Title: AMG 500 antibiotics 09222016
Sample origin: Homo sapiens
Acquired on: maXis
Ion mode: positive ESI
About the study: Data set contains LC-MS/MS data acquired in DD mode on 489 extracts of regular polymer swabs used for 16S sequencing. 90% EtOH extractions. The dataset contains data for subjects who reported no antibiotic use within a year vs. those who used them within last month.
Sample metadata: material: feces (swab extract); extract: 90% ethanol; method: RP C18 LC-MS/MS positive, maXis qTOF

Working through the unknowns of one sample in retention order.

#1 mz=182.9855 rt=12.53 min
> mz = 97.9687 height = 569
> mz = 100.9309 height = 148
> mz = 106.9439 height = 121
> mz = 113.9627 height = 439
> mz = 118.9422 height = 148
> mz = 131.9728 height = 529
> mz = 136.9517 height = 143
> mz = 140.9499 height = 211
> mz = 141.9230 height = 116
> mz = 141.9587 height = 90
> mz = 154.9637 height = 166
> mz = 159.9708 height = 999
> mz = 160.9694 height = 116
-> Likely inorganic or metal-containing ion.

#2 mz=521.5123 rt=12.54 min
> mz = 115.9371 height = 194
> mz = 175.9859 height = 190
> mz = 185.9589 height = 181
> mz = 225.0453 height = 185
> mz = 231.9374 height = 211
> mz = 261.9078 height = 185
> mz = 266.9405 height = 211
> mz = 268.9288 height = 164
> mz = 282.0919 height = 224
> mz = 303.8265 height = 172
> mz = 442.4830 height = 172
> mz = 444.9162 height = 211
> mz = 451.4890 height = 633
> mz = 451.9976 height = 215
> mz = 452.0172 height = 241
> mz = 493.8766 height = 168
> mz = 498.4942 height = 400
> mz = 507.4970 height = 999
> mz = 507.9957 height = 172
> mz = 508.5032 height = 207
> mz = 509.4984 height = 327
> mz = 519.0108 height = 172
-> Likely inorganic or metal-containing ion.

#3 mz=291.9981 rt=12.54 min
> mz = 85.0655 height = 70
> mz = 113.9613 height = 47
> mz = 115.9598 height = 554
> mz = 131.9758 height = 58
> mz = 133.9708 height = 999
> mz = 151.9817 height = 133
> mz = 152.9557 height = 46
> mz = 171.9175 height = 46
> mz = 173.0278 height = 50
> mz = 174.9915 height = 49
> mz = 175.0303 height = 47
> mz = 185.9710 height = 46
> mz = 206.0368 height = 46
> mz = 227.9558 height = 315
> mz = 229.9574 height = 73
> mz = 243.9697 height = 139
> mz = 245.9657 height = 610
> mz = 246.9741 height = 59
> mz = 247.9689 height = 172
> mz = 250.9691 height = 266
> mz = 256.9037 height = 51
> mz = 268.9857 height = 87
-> Likely inorganic or metal-containing ion.

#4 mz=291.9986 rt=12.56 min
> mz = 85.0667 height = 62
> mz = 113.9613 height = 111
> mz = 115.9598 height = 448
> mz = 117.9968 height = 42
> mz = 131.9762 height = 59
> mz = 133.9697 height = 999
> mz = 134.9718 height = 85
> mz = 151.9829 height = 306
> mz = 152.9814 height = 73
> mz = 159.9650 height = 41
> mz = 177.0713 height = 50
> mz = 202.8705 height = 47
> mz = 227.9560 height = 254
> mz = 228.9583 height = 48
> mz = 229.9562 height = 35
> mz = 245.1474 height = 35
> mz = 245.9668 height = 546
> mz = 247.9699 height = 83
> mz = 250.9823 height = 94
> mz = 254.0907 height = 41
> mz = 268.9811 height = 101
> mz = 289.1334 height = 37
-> Likely inorganic or metal-containing ion.

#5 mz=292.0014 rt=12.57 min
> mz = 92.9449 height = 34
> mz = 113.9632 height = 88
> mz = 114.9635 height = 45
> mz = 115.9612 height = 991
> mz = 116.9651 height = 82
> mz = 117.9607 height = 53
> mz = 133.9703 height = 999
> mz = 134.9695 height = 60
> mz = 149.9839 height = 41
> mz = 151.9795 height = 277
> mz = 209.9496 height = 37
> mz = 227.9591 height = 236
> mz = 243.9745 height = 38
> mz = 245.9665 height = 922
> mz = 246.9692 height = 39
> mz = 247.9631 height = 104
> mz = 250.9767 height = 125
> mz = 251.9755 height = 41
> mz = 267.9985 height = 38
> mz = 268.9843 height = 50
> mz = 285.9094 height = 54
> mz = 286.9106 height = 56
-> Likely inorganic or metal-containing ion.

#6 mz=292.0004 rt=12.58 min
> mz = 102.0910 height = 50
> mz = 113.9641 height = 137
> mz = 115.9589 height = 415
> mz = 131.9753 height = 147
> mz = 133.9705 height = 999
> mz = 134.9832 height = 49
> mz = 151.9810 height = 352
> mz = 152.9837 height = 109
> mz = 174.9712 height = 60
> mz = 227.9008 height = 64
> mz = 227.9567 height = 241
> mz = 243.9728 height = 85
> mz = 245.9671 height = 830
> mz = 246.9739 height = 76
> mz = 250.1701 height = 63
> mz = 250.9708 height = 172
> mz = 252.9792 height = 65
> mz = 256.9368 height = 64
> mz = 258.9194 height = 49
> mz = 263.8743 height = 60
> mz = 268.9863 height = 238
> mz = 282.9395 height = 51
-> Likely inorganic or metal-containing ion.

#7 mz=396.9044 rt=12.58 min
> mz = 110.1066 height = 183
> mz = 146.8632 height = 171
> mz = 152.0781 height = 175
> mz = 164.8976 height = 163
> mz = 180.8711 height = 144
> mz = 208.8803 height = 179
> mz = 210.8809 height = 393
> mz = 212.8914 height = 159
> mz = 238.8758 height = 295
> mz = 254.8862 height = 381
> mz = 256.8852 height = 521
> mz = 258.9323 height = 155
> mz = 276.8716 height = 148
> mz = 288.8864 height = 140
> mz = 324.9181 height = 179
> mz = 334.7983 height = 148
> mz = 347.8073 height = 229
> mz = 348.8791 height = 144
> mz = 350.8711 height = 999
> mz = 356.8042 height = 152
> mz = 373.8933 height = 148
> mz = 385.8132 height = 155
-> Likely inorganic or metal-containing ion.

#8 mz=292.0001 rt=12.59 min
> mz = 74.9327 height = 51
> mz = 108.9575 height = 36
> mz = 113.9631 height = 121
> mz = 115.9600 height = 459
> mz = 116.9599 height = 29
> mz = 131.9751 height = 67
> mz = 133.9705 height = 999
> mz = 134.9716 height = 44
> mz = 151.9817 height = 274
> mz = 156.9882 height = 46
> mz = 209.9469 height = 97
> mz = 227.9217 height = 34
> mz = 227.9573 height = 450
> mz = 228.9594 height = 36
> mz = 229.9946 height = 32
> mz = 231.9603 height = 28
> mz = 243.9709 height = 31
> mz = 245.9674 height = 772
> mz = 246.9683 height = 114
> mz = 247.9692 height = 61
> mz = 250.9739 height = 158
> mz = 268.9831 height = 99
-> Likely inorganic or metal-containing ion.

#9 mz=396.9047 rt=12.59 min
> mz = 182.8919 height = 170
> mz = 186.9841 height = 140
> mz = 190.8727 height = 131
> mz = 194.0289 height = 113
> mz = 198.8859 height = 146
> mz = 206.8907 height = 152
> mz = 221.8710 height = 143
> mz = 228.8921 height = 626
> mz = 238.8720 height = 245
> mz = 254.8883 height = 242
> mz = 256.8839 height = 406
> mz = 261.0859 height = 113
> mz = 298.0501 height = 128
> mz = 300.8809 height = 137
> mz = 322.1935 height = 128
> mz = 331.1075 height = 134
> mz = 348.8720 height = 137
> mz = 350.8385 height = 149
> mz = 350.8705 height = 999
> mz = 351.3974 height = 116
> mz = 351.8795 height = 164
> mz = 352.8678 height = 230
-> Likely inorganic or metal-containing ion.

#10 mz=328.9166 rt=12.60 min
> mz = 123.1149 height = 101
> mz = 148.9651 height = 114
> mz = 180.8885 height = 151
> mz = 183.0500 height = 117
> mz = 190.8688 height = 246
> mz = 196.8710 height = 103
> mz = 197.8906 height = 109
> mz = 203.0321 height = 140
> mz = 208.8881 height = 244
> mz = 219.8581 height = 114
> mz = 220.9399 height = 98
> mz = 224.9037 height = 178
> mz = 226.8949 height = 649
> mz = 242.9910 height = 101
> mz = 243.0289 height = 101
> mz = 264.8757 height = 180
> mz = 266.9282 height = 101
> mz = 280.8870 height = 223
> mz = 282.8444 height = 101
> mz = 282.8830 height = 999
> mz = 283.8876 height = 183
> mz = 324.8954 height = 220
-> Likely inorganic or metal-containing ion.

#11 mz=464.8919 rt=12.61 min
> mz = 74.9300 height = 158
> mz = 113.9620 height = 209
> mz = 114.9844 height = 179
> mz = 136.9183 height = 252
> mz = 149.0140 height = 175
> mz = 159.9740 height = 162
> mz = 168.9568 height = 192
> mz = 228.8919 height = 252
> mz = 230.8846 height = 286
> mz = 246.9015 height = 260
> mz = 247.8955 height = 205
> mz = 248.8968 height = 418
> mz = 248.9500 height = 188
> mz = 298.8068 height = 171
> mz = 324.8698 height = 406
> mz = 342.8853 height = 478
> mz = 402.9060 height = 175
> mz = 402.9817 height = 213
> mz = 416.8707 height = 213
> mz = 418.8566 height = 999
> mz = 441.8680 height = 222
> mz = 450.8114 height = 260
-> Likely inorganic or metal-containing ion.

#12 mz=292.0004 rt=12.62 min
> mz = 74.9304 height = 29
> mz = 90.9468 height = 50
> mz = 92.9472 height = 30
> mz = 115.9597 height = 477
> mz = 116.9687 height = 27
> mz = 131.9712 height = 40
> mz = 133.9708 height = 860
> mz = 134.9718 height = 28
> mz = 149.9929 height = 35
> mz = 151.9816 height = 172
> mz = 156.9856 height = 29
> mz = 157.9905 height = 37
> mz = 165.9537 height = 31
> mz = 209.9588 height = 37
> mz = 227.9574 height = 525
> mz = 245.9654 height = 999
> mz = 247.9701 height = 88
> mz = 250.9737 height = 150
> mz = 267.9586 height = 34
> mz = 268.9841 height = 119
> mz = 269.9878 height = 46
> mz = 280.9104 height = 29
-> Likely inorganic or metal-containing ion.

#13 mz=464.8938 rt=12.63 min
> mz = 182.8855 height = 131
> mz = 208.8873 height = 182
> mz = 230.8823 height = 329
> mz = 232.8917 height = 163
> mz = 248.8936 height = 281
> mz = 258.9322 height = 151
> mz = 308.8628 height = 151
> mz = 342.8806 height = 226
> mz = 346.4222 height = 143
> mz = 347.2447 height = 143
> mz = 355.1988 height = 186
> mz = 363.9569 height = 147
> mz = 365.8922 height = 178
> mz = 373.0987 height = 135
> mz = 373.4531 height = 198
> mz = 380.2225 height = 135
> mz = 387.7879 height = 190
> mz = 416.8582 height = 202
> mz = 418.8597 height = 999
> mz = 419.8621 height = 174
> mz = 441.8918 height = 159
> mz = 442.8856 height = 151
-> Likely inorganic or metal-containing ion.

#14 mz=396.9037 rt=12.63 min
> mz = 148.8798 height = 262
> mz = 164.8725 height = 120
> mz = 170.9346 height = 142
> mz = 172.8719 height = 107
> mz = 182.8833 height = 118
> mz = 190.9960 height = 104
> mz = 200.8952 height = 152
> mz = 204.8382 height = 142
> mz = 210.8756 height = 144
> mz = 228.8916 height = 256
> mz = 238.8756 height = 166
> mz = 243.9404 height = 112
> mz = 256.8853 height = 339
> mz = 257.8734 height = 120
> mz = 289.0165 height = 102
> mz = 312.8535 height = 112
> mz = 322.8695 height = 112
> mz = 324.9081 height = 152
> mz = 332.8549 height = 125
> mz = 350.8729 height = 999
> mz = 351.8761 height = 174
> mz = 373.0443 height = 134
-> Likely inorganic or metal-containing ion.

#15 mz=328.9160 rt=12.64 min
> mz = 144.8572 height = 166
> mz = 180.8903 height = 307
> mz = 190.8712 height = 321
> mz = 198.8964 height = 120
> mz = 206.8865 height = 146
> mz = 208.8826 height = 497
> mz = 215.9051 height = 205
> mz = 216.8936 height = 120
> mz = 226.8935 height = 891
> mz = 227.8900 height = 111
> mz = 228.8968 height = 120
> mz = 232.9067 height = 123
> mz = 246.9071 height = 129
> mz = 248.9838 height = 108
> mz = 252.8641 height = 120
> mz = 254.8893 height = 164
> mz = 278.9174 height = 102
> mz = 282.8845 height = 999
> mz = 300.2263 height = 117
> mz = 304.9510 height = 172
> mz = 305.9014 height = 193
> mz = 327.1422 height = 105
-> Likely inorganic or metal-containing ion.

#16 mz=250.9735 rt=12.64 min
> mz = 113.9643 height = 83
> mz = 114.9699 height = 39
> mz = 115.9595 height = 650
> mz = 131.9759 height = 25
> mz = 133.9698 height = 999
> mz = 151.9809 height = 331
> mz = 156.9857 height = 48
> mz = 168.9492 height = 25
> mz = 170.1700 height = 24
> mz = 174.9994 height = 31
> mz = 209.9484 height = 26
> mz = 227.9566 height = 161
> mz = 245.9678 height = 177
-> Likely inorganic or metal-containing ion.

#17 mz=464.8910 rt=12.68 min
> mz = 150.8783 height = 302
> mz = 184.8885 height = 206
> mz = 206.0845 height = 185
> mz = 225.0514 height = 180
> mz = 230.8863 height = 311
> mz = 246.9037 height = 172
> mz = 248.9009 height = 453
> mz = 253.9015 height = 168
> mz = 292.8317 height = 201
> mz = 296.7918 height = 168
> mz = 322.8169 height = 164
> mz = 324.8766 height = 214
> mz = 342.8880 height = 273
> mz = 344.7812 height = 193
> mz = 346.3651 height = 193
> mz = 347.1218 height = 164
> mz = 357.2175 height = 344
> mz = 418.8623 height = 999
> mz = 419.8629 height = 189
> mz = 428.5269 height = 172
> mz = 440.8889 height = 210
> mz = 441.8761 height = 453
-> Likely inorganic or metal-containing ion.

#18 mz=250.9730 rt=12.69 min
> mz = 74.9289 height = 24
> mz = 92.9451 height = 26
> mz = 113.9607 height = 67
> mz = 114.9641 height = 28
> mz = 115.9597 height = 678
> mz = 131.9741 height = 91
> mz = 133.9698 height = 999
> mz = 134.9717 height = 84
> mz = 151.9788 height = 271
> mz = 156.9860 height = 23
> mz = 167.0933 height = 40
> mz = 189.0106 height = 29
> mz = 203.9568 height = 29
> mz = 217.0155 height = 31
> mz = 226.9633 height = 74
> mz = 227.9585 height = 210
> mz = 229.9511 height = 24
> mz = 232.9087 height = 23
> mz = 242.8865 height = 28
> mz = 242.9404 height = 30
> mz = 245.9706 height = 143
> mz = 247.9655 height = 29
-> Likely inorganic or metal-containing ion.

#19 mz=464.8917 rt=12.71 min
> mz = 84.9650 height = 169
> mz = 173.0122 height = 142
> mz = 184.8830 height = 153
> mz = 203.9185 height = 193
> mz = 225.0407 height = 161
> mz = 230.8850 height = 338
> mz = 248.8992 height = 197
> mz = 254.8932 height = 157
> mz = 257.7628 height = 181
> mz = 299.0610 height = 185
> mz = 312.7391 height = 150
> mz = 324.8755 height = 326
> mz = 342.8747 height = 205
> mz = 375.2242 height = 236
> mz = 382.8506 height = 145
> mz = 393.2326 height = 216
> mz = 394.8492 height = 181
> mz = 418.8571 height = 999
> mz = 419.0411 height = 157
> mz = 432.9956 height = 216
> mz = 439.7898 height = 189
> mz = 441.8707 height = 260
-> Likely inorganic or metal-containing ion.

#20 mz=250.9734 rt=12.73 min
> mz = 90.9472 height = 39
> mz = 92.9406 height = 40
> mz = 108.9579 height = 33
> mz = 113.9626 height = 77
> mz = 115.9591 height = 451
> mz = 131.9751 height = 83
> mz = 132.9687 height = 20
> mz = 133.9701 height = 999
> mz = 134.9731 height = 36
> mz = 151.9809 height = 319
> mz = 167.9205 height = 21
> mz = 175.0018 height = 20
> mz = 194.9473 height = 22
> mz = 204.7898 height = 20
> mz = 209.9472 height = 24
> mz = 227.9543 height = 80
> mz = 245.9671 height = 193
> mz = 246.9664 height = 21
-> Likely inorganic or metal-containing ion.

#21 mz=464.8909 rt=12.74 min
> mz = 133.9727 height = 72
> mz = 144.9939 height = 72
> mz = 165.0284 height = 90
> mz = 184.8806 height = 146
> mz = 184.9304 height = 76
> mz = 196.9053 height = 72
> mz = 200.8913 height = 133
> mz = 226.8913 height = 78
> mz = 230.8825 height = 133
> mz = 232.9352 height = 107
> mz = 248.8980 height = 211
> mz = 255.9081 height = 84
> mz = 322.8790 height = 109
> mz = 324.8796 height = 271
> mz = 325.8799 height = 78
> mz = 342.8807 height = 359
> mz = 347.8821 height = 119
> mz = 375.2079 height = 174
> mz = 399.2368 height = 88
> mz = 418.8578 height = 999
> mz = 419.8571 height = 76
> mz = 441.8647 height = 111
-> Likely inorganic or metal-containing ion.

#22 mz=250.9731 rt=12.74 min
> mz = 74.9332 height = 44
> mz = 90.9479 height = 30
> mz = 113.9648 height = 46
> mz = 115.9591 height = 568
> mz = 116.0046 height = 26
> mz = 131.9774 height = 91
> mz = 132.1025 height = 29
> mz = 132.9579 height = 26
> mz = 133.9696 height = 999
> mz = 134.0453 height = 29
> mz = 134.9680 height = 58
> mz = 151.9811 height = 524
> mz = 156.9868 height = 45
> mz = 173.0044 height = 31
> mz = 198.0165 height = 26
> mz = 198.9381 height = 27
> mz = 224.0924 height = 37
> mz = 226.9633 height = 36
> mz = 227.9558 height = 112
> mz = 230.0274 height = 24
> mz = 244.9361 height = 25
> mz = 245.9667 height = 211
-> Likely inorganic or metal-containing ion.
